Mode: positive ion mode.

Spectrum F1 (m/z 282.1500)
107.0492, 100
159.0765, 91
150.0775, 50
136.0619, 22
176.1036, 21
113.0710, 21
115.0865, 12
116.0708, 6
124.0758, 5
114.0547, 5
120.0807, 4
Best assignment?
Small ions: 150.0775 C6H8N5+, 136.0619 C5H6N5+, 124.0758 C7H10NO+, 116.0708 C5H10NO2+, 115.0865 C5H11N2O+, 107.0492 C7H7O+. Eluted at 0.5 min.

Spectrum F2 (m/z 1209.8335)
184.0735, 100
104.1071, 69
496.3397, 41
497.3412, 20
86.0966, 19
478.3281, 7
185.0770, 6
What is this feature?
Small ions: 104.1071 C5H14NO+, 86.0966 C5H12N+. Eluted at 5.1 min.

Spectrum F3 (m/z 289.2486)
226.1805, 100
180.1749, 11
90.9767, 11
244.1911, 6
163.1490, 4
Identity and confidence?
Best ion formula, uncertain: C15H33N2O3+. Eluted at 3.7 min.
Fragment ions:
m/z 163.1490 C12H19+
m/z 180.1749 C12H22N+
m/z 226.1805 C13H24NO2+ loss of C2H9NO
m/z 244.1911 C13H26NO3+ loss of C2H7N

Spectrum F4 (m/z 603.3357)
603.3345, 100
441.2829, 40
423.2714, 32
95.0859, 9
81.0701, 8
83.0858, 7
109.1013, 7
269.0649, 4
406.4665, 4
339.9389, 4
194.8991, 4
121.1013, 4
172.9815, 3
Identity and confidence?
Ion C28H52NaO12+, likely [M+Na]+ of C28H52O12; structure open. Eluted at 5.2 min.
Fragment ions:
m/z 81.0701 C6H9+
m/z 83.0858 C6H11+
m/z 95.0859 C7H11+
m/z 109.1013 C8H13+
m/z 269.0649 C12H13O7+
m/z 423.2714 C22H40NaO6+
m/z 441.2829 C22H42NaO7+
m/z 603.3345 C28H52NaO12+ (precursor)

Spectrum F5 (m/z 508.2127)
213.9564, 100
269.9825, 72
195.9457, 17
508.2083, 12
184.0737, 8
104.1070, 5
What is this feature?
Small ions: 104.1070 C5H14NO+. Formula candidates: C18H35N3NaO12+ (score 0.12, explains 82%). Eluted at 5.1 min.

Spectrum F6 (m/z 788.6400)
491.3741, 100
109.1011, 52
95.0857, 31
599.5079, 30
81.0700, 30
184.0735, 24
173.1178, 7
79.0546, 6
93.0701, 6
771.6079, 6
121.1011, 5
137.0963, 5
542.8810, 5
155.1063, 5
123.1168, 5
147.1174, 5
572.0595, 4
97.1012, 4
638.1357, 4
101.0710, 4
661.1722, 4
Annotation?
Ion C48H86NO7+, likely [M+NH4]+ of C48H82O7; structure open. Class: Glycerolipids. Eluted at 7.0 min.
Fragment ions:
m/z 79.0546 C6H7+
m/z 81.0700 C6H9+
m/z 93.0701 C7H9+
m/z 95.0857 C7H11+
m/z 97.1012 C7H13+
m/z 109.1011 C8H13+
m/z 123.1168 C9H15+
m/z 137.0963 C9H13O+
m/z 147.1174 C11H15+
m/z 155.1063 C9H15O2+
m/z 173.1178 C9H17O3+
m/z 184.0735 C9H12O4+•
m/z 491.3741 C30H51O5+

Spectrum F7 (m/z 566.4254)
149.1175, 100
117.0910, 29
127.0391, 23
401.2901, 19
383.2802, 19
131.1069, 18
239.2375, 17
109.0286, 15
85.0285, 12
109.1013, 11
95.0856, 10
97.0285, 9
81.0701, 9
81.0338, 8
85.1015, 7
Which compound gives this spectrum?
Small ions: 149.1175 C7H17O3+, 131.1069 C7H15O2+, 127.0391 C6H7O3+, 117.0910 C6H13O2+, 109.1013 C8H13+, 109.0286 C6H5O2+, 97.0285 C5H5O2+, 95.0856 C7H11+, 85.1015 C6H13+, 85.0285 C4H5O2+, 81.0701 C6H9+, 81.0338 C5H5O+. Formula candidates: C29H60NO9+ (score 0.16, explains 88%). Eluted at 5.7 min.

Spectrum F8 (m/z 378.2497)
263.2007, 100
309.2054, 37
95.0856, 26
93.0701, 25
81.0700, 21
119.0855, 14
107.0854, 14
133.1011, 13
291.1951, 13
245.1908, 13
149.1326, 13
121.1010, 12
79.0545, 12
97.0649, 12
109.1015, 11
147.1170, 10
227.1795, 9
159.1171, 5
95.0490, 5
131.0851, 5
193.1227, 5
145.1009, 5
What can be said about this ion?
Formula candidates: C18H36NO7+ (score 0.83, explains 100%). If right, neutral C18H32O7, [M+NH4]+. If C18H36NO7+: fragment formulas: 263.2007 C17H27O2+, 245.1908 C17H25O+, 227.1795 C17H23+, 193.1227 C12H17O2+, 159.1171 C12H15+, 149.1326 C11H17+, 147.1170 C11H15+, 145.1009 C11H13+, 133.1011 C10H13+, 131.0851 C10H11+, 119.0855 C9H11+, 109.1015 C8H13+, 107.0854 C8H11+, 97.0649 C6H9O+, 95.0856 C7H11+, 95.0490 C6H7O+, 93.0701 C7H9+, 81.0700 C6H9+, 79.0545 C6H7+. Eluted at 3.2 min.

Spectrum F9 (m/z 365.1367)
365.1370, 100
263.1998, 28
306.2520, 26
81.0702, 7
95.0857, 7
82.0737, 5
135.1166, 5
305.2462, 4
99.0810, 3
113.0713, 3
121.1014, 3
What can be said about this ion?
Composition C20H22NaO5+; not identified further. Another ion of the same compound would help confirm this. Eluted at 5.3 min.

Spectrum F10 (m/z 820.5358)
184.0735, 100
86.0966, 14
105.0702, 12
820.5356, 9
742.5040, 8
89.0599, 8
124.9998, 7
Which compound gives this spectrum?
Best ion formula, uncertain: C42H79NO12P+. Eluted at 5.5 min.
Fragment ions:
m/z 86.0966 C5H12N+
m/z 105.0702 C8H9+
m/z 124.9998 C2H6O4P+
m/z 184.0735 C5H15NO4P+
m/z 742.5040 C40H73NO9P+ loss of C2H6O3
m/z 820.5356 C42H79NO12P+ (precursor)

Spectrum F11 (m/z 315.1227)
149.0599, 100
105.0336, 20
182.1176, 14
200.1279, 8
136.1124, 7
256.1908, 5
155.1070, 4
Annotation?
[M+H]+ of C18H18O5, probably Diethylene glycol dibenzoate, O=C(OCCOCCOC(=O)c1ccccc1)c1ccccc1. Eluted at 5.0 min.
Fragment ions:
m/z 105.0336 C7H5O+ benzoyl
m/z 149.0599 C9H9O2+ (piece *CCOC(=O)c1ccccc1)
Ranked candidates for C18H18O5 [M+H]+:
Diethylene glycol dibenzoate, O=C(OCCOCCOC(=O)c1ccccc1)c1ccccc1 84%
other 16%

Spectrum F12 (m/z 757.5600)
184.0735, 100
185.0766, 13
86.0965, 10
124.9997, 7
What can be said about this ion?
[M+H]+ of C42H78NO8P; a weak lead is PE-NMe(16:0/20:3(8Z,11Z,14Z)), CCCCCC=CCC=CCC=CCCCCCCC(=O)OC(COC(=O)CCCCCCCCCCCCCCC)COP(=O)(O)OCCNC or something close to it. The selected precursor is its M+1 isotope peak. Eluted at 7.3 min.

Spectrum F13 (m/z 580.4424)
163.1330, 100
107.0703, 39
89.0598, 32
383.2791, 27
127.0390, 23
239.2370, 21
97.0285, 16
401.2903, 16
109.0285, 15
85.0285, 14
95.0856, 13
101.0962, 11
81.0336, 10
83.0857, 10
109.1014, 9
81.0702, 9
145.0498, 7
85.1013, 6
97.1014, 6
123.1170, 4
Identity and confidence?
Formula candidates: C30H62NO9+ (score 0.57, explains 89%). If right, neutral C30H58O9, [M+NH4]+. If C30H62NO9+: main product ions: 239.2370 C16H31O+, 163.1330 C8H19O3+, 145.0498 C6H9O4+, 127.0390 C6H7O3+, 123.1170 C9H15+, 109.1014 C8H13+, 109.0285 C6H5O2+, 107.0703 C4H11O3+, 101.0962 C6H13O+, 97.1014 C7H13+, 97.0285 C5H5O2+, 95.0856 C7H11+, 89.0598 C4H9O2+, 85.1013 C6H13+, 85.0285 C4H5O2+, 83.0857 C6H11+, 81.0702 C6H9+, 81.0336 C5H5O+. Eluted at 5.8 min.

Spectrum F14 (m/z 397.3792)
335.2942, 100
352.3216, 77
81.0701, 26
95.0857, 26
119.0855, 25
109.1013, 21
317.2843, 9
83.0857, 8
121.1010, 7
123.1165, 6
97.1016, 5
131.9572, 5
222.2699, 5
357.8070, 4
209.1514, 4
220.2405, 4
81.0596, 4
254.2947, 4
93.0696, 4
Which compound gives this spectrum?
Precursor loses C2H7N to 352.3216. Small ions: 123.1165 C9H15+, 119.0855 C9H11+, 109.1013 C8H13+, 97.1016 C7H13+, 95.0857 C7H11+, 83.0857 C6H11+, 81.0701 C6H9+. Formula candidates: C24H49N2O2+ (score 0.28, explains 58%). Eluted at 5.6 min.

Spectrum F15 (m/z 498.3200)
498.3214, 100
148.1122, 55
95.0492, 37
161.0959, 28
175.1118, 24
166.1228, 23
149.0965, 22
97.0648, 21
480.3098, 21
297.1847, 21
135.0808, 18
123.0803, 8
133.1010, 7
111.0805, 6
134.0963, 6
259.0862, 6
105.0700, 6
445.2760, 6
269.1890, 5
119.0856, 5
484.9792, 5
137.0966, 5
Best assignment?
Precursor loses H2O to 480.3098. Formula candidates: C30H44NO5+ (score 0.76, explains 94%); C28H45NNaO5+ (score 0.12, explains 91%). If C30H44NO5+: fragments: 480.3098 C30H42NO4+, 445.2760 C30H37O3+, 297.1847 C20H25O2+, 269.1890 C19H25O+, 175.1118 C12H15O+, 166.1228 C10H16NO+, 161.0959 C11H13O+, 149.0965 C10H13O+, 148.1122 C10H14N+, 137.0966 C9H13O+, 135.0808 C9H11O+, 134.0963 C9H12N+, 133.1010 C10H13+, 123.0803 C8H11O+, 119.0856 C9H11+, 111.0805 C7H11O+, 105.0700 C8H9+, 97.0648 C6H9O+, 95.0492 C6H7O+. Eluted at 3.2 min.

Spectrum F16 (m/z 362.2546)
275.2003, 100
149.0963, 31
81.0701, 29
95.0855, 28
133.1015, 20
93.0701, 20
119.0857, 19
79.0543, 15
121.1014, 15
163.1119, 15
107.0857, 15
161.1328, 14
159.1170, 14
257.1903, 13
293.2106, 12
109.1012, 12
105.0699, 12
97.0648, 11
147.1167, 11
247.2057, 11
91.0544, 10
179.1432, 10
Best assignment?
Composition C18H36NO6+; not identified further. Class: Fatty Acyls. Eluted at 3.8 min.
Fragment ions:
m/z 79.0543 C6H7+
m/z 81.0701 C6H9+
m/z 91.0544 C7H7+
m/z 93.0701 C7H9+
m/z 95.0855 C7H11+
m/z 97.0648 C6H9O+
m/z 105.0699 C8H9+
m/z 107.0857 C8H11+
m/z 109.1012 C8H13+
m/z 119.0857 C9H11+
m/z 133.1015 C10H13+
m/z 147.1167 C11H15+
m/z 149.0963 C10H13O+
m/z 159.1170 C12H15+
m/z 161.1328 C12H17+
m/z 163.1119 C11H15O+
m/z 179.1432 C12H19O+
m/z 247.2057 C17H27O+

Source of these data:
Sample origin: Cucumis melo
Mass spectrometer: Q Exactive
Preparation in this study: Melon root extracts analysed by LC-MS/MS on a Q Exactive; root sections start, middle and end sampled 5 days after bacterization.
Sample metadata: material: root, end section; time: 5 days
Dataset: bacterized roots
Keywords: Bacterized melon roots
